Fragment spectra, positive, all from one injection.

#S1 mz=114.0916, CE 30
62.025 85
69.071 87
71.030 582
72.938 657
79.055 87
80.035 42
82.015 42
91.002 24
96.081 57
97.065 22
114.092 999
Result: Tentative composition C6H12NO+. Some main peaks are unassigned, so the spectrum may be mixed. The spectrum may be mixed. It comes off at 6.3 min.

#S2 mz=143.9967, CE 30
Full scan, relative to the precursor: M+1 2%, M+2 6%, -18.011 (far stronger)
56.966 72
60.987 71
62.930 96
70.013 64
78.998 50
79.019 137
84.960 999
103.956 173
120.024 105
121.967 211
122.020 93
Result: Reads as inorganic or metal-containing ion. It comes off at 6.3 min.

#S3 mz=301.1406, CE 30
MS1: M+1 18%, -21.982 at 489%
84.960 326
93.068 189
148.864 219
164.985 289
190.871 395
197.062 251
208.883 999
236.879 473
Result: The ion is C16H22NaO4+. This ion alone may not settle the call. Some main peaks are unassigned, so the spectrum may be mixed. It comes off at 5.9 min.

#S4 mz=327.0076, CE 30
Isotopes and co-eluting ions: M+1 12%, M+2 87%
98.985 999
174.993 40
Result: Tentative composition C9H19Cl3O4P+. It comes off at 6.2 min.

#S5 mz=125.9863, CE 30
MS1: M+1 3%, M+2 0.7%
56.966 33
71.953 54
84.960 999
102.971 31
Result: Reads as inorganic or metal-containing ion. It comes off at 6.0 min.

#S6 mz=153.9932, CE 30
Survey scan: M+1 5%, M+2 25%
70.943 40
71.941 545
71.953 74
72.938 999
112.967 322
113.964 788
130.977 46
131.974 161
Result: Reads as inorganic or metal-containing ion. It comes off at 5.9 min.

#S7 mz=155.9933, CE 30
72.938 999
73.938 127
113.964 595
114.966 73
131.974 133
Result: Reads as inorganic or metal-containing ion. The spectrum may be mixed. It comes off at 6.0 min.

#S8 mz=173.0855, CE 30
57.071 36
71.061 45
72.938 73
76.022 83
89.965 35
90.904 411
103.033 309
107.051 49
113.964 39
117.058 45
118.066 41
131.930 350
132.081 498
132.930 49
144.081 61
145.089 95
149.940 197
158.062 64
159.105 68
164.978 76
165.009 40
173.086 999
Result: Tentative composition C6H13N4S+. Some main peaks are unassigned, so the spectrum may be mixed. The spectrum may be mixed. It comes off at 6.2 min.

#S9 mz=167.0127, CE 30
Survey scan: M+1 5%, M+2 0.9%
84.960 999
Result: Reads as inorganic or metal-containing ion. It comes off at 6.1 min.

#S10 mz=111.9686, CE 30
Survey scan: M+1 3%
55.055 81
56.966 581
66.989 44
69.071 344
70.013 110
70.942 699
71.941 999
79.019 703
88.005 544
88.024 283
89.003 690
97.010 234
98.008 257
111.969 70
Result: Unassigned. It comes off at 6.1 min.

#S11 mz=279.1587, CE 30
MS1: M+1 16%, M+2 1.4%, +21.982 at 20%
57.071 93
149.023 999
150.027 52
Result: [M+H]+ of C16H22O4; a weak lead is Dibutyl phthalate, CCCCOC(=O)c1ccccc1C(=O)OCCCC or something close to it. Class: Benzene and substituted derivatives. It comes off at 6.2 min.
Structure candidates for C16H22O4 [M+H]+, most likely first: Dibutyl phthalate, CCCCOC(=O)c1ccccc1C(=O)OCCCC (68%); Diisobutyl phthalate, CC(C)COC(=O)c1ccccc1C(=O)OCC(C)C (9%); something else (23%)
Peaks: 57.071: C4H9+; 149.023: C8H5O3+ (C8H18O lost)

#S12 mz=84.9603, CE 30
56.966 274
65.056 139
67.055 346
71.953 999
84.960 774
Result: Reads as inorganic or metal-containing ion. It comes off at 6.2 min.

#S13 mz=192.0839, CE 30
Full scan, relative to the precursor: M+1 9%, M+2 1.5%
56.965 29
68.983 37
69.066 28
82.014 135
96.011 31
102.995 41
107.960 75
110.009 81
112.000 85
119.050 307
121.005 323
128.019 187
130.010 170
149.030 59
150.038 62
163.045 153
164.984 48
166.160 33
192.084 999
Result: Tentative composition C11H14NS+. This spectrum alone may not be enough to confirm it. It comes off at 6.1 min.

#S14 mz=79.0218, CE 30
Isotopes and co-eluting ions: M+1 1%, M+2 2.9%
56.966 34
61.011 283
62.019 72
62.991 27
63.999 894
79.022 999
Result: Tentative composition C2H7OS+. It comes off at 6.1 min.
Structure candidates for C2H6OS [M+H]+, most likely first: Dimethyl sulfoxide, C[S+](C)[O-] (41%); 2-Mercaptoethanol, OCCS (4%); something else (55%)
Peaks: 61.011: C2H5S+ (H2O lost); 79.022: precursor

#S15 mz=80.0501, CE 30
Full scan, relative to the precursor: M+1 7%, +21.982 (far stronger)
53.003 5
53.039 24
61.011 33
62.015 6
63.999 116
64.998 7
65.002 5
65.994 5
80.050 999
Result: Neutral losses: HCN to 53.039. Small ions: 53.039 C4H5+. It comes off at 6.2 min.

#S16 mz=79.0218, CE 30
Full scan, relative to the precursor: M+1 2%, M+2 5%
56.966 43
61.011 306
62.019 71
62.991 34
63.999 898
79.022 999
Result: Tentative composition C2H7OS+. It comes off at 6.0 min.
Structure candidates for C2H6OS [M+H]+, most likely first: Dimethyl sulfoxide, C[S+](C)[O-] (41%); 2-Mercaptoethanol, OCCS (4%); something else (55%)
Peaks: 61.011: C2H5S+ (H2O lost); 79.022: precursor

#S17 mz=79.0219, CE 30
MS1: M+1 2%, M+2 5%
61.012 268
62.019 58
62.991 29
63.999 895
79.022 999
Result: Tentative composition C2H7OS+. It comes off at 6.2 min.
Structure candidates for C2H6OS [M+H]+, most likely first: Dimethyl sulfoxide, C[S+](C)[O-] (41%); 2-Mercaptoethanol, OCCS (4%); something else (55%)
Peaks: 61.012: C2H5S+ (H2O lost); 79.022: precursor

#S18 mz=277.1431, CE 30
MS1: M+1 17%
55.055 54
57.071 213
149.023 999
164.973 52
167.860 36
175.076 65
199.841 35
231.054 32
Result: C16H21O4+; most likely C16H20O4 as [M+H]+. No structure assigned. Class: Benzene and substituted derivatives. It comes off at 6.3 min.
Structure candidates for C16H20O4 [M+H]+, most likely first: Phthalic acid, isobutyl 2-methylallyl ester, C=C(C)COC(=O)c1ccccc1C(=O)OCC(C)C (9%); C=C(C)COC(=O)c1ccccc1C(=O)OCCCC (in silico) (4%); something else (87%)
Peaks: 55.055: C4H7+; 57.071: C4H9+; 149.023: C8H5O3+ (C8H16O lost); 175.076: C11H11O2+ (C5H10O2 lost)

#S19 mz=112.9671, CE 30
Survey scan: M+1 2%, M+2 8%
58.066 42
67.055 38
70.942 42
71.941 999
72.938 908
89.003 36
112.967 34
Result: Reads as inorganic or metal-containing ion. It comes off at 6.0 min.

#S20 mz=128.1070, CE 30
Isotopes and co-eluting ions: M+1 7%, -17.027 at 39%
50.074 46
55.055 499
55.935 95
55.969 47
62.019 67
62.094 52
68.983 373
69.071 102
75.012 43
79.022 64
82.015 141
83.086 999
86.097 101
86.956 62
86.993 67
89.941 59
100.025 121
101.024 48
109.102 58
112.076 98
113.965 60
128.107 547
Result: Tentative composition C7H14NO+. It comes off at 6.1 min.
Structure candidates for C7H13NO [M+H]+, most likely first: N-Cyclohexylformamide, O=CNC1CCCCC1 (29%); Cyclohexanecarboxamide, NC(=O)C1CCCCC1 (5%); something else (66%)
Peaks: 55.055: C4H7+ (C3H7NO lost); 69.071: C5H9+ (C2H5NO lost); 83.086: C6H11+ (CH3NO lost); 86.097: C5H12N+ (C2H2O lost); 112.076: C6H10NO+ (CH4 lost); 128.107: precursor

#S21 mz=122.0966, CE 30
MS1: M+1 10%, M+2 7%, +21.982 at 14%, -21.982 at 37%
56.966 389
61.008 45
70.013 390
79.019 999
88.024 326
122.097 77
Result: Tentative composition C8H12N+. This spectrum alone may not be enough to confirm it. Some main peaks are unassigned, so the spectrum may be mixed. It comes off at 6.1 min.

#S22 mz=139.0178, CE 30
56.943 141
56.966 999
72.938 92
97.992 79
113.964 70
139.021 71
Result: Reads as inorganic or metal-containing ion. The spectrum may be mixed. It comes off at 6.0 min.

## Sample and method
Acquired on: Thermo Q Exactive Orbitrap
Run type: pooled QC
Method: positive mode, reversed phase
Sample: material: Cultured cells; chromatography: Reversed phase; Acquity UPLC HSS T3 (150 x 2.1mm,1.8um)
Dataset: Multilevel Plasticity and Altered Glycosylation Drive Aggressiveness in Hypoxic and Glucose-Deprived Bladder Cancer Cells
